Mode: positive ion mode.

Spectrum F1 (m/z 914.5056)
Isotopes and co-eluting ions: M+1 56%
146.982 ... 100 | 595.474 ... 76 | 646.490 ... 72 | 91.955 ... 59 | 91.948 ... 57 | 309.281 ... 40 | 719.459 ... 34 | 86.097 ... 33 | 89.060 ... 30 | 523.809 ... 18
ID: By mass alone: 89.060 C4H9O2+, 86.097 C5H12N+. Observed at 498 s. CE 27.5.

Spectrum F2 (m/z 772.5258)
184.074 ... 100 (C5H15NO4P+) | 185.077 ... 22 | 186.079 ... 9 | 385.275 ... 5 | 86.097 ... 4 | 91.949 ... 1 | 93.070 ... 1 | 388.260 ... 1 | 81.070 ... 1 | 125.000 ... 1
ID: Best ion formula, uncertain: C45H75NO7P+. This spectrum alone may not be enough to confirm it. Confidence 0.65. The spectrum may be mixed. Observed at 504 s. CE 27.5.

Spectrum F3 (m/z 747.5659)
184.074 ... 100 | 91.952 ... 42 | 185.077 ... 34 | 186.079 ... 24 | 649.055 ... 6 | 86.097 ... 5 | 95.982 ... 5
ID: Best ion formula, uncertain: C40H80N2O8P+. Observed at 504 s. CE 27.5.

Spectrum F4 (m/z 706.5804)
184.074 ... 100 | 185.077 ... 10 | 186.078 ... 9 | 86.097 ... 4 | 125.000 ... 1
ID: Formula candidates: C38H81N3O6P+, score 0.11. The spectrum may be mixed. Observed at 508 s. CE 27.5.

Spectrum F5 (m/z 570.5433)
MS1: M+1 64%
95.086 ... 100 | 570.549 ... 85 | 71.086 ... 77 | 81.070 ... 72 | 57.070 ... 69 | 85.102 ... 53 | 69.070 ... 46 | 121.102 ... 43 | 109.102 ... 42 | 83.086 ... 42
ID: Formula candidates: C35H72NO4+, score 0.62. Under C35H72NO4+: peaks explained: 121.102 C9H13+, 109.102 C8H13+, 95.086 C7H11+, 85.102 C6H13+, 83.086 C6H11+, 81.070 C6H9+, 71.086 C5H11+, 69.070 C5H9+, 57.070 C4H9+. Observed at 515 s. CE 27.5.

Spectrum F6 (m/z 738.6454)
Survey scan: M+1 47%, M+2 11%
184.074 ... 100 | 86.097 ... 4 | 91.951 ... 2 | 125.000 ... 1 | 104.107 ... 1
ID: Formula candidates: C45H85N3NaO3+, score 0.15. Observed at 518 s. CE 27.5.

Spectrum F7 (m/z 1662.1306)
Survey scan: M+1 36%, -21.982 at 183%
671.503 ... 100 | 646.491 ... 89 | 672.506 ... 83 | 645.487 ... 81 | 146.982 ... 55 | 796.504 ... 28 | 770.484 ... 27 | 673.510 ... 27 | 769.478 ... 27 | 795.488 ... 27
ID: Best ion formula, uncertain: C94H164N2NaO16P2+. Another ion of the same compound would help confirm this. Some main peaks are unassigned, so the spectrum may be mixed. Observed at 518 s. CE 27.5.

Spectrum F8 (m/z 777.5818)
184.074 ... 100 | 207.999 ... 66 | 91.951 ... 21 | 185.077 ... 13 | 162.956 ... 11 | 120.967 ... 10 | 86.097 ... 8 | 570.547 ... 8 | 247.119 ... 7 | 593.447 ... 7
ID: A weak lead: PC 34:1;O, C42H82NO9P, [M+H]+. The selected precursor is its M+1 isotope peak. Confidence 0.61. The spectrum may be mixed. Observed at 520 s. CE 27.5.

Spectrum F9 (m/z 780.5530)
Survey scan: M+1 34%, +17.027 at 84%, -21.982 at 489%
184.074 ... 100 (C5H15NO4P+) | 146.982 ... 32 | 597.486 ... 16 | 86.097 ... 14 (C5H12N+) | 575.507 ... 8 (C37H67O4+) | 91.949 ... 6 | 91.955 ... 3 | 721.478 ... 3 | 125.000 ... 2 | 95.086 ... 2
ID: Probably PC 36:5, C44H78NO8P, as [M+H]+. Confidence 0.82. Observed at 523 s. CE 27.5.

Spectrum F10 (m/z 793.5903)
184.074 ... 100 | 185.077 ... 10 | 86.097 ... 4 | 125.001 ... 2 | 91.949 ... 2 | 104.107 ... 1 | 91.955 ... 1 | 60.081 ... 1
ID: Probably PC O-38:6, C46H82NO7P, as [M+H]+. The selected precursor is its M+1 isotope peak. Confidence 0.80. Observed at 526 s. CE 27.5.

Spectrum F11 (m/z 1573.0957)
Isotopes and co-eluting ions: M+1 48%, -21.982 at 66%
184.074 ... 100 (C5H15NO4P+) | 185.077 ... 8 | 507.716 ... 4 | 125.000 ... 3 | 666.496 ... 3 | 686.542 ... 3 | 341.345 ... 3 | 588.895 ... 3 | 336.754 ... 3 | 495.134 ... 3
ID: Probably PC 36:6, C44H76NO8P, as [2M+NH4]+. Another ion of the same compound would help confirm this. Confidence 0.84. Observed at 530 s. CE 27.5.

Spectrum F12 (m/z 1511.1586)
184.074 ... 100 (C5H15NO4P+) | 507.735 ... 14 | 507.665 ... 11 | 1357.043 ... 8 | 310.571 ... 8 | 797.581 ... 8 | 402.280 ... 7 | 149.786 ... 7 | 147.702 ... 6 | 164.258 ... 6
ID: Best ion formula, uncertain: C83H166NO17P2+. Confidence 0.59. Observed at 536 s. CE 27.5.

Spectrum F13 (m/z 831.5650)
184.074 ... 100 (C5H15NO4P+) | 91.953 ... 40 | 648.504 ... 23 (C42H66NO4+ (C5H14NO4P lost)) | 146.982 ... 17 | 86.097 ... 14 (C5H12N+) | 647.494 ... 5 | 736.233 ... 4 | 333.902 ... 4 | 772.485 ... 4 | 766.530 ... 4
ID: A weak lead: PE 40:7, C45H76NO8P, [M+CH3CN+H]+. Another ion of the same compound would help confirm this. Confidence 0.52. The spectrum may be mixed. Observed at 546 s. CE 27.5.

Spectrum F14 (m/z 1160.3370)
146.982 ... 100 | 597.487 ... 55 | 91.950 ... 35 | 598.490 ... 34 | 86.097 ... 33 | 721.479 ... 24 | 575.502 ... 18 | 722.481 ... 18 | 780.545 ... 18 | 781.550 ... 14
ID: By mass alone: 86.097 C5H12N+. Observed at 558 s. CE 27.5.

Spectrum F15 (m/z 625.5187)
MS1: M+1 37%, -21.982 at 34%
95.086 ... 100 (C7H11+) | 339.291 ... 95 (C21H39O3+) | 81.070 ... 75 (C6H9+) | 91.952 ... 72 | 83.086 ... 61 (C6H11+) | 121.102 ... 60 (C9H13+) | 109.102 ... 55 (C8H13+) | 119.086 ... 53 (C9H11+) | 69.070 ... 50 (C5H9+) | 79.054 ... 46 (C6H7+)
ID: Ion C41H69O4+, likely [M+H-H2O]+ of C41H70O5; structure open. Class: Glycerolipids. Confidence 0.89. Observed at 569 s. CE 27.5.

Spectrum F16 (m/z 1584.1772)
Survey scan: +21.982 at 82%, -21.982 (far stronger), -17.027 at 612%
184.074 ... 100 (C5H15NO4P+) | 146.982 ... 16 | 551.311 ... 16 | 463.538 ... 14 | 368.466 ... 13 | 418.833 ... 12 | 157.497 ... 12 | 199.140 ... 11 | 161.926 ... 10 | 111.643 ... 9
ID: Probably PC O-38:6, C46H82NO7P, as [2M+H]+. Another ion of the same compound would help confirm this. Confidence 0.76. Observed at 573 s. CE 27.5.

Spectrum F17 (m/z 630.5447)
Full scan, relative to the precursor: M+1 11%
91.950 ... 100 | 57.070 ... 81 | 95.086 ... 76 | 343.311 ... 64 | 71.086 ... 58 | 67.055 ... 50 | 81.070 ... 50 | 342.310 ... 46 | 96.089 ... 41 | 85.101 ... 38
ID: By mass alone: 95.086 C7H11+, 85.101 C6H13+, 81.070 C6H9+, 71.086 C5H11+, 67.055 C5H7+, 57.070 C4H9+. Observed at 585 s. CE 27.5.

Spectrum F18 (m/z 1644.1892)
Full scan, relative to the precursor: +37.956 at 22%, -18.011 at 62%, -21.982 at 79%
184.074 ... 100 (C5H15NO4P+) | 146.982 ... 14 | 185.077 ... 9 | 747.493 ... 9 | 581.572 ... 6 | 509.873 ... 6 | 250.766 ... 6 | 325.599 ... 5 | 158.483 ... 4 | 148.796 ... 4
ID: Best ion formula, uncertain: C94H169N2O16P2+. Observed at 585 s. CE 27.5.

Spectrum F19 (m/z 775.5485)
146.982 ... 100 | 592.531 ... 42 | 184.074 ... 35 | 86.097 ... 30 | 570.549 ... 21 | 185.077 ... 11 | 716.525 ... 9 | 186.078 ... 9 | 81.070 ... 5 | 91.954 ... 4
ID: Composition C45H77NO7P+; not identified further. Class: Glycerophospholipids. The selected precursor is its M+1 isotope peak. Confidence 0.95. The spectrum may be mixed. Observed at 590 s. CE 27.5.

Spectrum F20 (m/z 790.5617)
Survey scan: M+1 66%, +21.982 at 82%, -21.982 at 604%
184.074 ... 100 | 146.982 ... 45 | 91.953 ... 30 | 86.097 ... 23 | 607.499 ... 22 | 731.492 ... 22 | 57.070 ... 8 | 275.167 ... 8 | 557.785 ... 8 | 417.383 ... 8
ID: Best ion formula, uncertain: C44H80NNaO7P+. Class: Glycerophospholipids. The selected precursor is its M+2 isotope peak. Confidence 0.84. Observed at 591 s. CE 27.5.

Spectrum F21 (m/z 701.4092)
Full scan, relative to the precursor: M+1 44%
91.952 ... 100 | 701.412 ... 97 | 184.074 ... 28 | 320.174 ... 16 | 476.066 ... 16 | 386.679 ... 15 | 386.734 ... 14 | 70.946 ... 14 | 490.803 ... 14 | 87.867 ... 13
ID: Best ion formula, uncertain: C42H63KO4P+. Another ion of the same compound would help confirm this. Some main peaks are unassigned, so the spectrum may be mixed. Observed at 604 s. CE 27.5.

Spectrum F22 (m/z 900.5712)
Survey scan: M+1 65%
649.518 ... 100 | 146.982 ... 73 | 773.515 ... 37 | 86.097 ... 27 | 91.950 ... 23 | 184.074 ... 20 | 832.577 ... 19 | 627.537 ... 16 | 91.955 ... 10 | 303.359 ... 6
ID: By mass alone: 86.097 C5H12N+. Observed at 613 s. CE 27.5.

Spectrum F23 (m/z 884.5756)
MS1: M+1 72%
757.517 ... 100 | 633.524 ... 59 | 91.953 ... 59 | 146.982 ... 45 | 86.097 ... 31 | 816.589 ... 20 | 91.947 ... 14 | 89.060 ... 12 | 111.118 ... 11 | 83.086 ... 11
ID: By mass alone: 111.118 C8H15+, 89.060 C4H9O2+, 86.097 C5H12N+, 83.086 C6H11+. Observed at 613 s. CE 27.5.

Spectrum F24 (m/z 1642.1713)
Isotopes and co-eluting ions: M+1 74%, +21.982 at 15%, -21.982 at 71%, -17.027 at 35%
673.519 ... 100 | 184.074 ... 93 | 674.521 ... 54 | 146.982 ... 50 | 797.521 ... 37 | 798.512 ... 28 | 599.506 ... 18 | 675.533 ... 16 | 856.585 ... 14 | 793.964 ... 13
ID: Composition C92H168N2NaO16P2+; not identified further. Another ion of the same compound would help confirm this. Some main peaks are unassigned, so the spectrum may be mixed. Observed at 628 s. CE 27.5.

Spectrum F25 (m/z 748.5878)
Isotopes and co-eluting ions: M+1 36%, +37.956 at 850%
184.074 ... 100 (C5H15NO4P+) | 86.097 ... 3 | 91.952 ... 2
ID: Best ion formula, uncertain: C41H83NO8P+. Confidence 0.57. Observed at 664 s. CE 27.5.

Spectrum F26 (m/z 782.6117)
184.074 ... 100 (C5H15NO4P+) | 86.097 ... 5 (C5H12N+) | 146.982 ... 2 | 125.000 ... 1 | 91.949 ... 1 | 60.081 ... 1 | 599.499 ... 1
ID: Best ion formula, uncertain: C45H85NO7P+. The spectrum may be mixed. Observed at 667 s. CE 27.5.

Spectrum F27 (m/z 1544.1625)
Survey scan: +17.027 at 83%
184.074 ... 100 (C5H15NO4P+) | 1303.651 ... 8 | 979.661 ... 7 | 137.683 ... 4 | 126.372 ... 3
ID: Best ion formula, uncertain: C86H165N2O16P2+. Observed at 679 s. CE 27.5.

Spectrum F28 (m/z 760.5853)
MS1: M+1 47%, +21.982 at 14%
184.074 ... 100 (C5H15NO4P+) | 86.097 ... 4
ID: Ion C42H83NO8P+, likely [M+H]+ of C42H82NO8P; structure open. Class: Glycerophospholipids. Confidence 0.89. Observed at 681 s. CE 27.5.

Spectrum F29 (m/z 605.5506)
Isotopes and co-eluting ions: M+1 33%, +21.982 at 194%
605.552 ... 100 (precursor) | 95.086 ... 90 (C7H11+) | 57.070 ... 85 (C4H9+) | 97.102 ... 78 (C7H13+) | 91.951 ... 77 | 71.086 ... 64 (C5H11+) | 69.070 ... 60 (C5H9+) | 83.086 ... 58 (C6H11+) | 81.070 ... 54 (C6H9+) | 109.102 ... 54 (C8H13+)
ID: Ion C39H73O4+, likely [M+H-H2O]+ of C39H74O5; structure open. Class: Glycerolipids. A better scan would help confirm this. Confidence 0.90. Observed at 690 s. CE 27.5.

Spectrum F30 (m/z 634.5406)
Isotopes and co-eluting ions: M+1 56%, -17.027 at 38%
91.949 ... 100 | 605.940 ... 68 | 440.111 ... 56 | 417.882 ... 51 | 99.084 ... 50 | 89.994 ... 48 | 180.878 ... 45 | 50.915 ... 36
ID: Likely inorganic or metal-containing ion. Confidence 0.65. Observed at 691 s. CE 27.5.

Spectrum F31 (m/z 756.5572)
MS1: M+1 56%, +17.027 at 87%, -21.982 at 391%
184.074 ... 100 (C5H15NO4P+) | 146.982 ... 43 | 91.954 ... 29 | 91.948 ... 23 | 86.097 ... 17 (C5H12N+) | 573.482 ... 15 | 671.479 ... 13 (C41H68O5P+ (CH11NO3 lost)) | 342.059 ... 12 | 210.981 ... 11 | 88.040 ... 10 (C3H6NO2+)
ID: Ion C42H79NO8P+, likely [M+H]+ of C42H78NO8P; structure open. Class: Glycerophospholipids. Confidence 0.74. Observed at 697 s. CE 27.5.

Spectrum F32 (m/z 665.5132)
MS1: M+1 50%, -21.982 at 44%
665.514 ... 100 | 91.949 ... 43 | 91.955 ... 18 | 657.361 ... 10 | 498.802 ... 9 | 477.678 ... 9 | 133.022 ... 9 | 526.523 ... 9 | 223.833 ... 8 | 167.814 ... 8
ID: Likely inorganic or metal-containing ion. Confidence 0.65. Observed at 699 s. CE 27.5.

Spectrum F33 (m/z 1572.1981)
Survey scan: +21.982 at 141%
184.074 ... 100 (C5H15NO4P+) | 1527.003 ... 5 | 892.367 ... 5 | 613.518 ... 5 | 125.000 ... 5 | 146.982 ... 5 | 772.976 ... 4 | 509.746 ... 4 | 220.549 ... 4 | 769.396 ... 4
ID: Probably PC 36:2, C44H84NO8P, as [2M+H]+. Another ion of the same compound would help confirm this. Confidence 0.90. Observed at 702 s. CE 27.5.

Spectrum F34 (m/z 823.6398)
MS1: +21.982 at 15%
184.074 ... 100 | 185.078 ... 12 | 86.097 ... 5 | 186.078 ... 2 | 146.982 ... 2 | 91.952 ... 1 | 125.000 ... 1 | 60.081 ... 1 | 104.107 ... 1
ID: Probably PC O-40:5, C48H88NO7P, as [M+H]+. The selected precursor is its M+1 isotope peak. Confidence 0.84. Observed at 702 s. CE 27.5.

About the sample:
Species: Mus musculus
Acquired on: Thermo Q Exactive Orbitrap
Material: blood plasma
Treatment: dimethyl fumarate
Medium: control diet
Sample: chromatography: Reversed phase; Thermo Acclaim C30 (150 x 2.1mm,3um); sample source: Plasma; diet: ctrl
Dataset: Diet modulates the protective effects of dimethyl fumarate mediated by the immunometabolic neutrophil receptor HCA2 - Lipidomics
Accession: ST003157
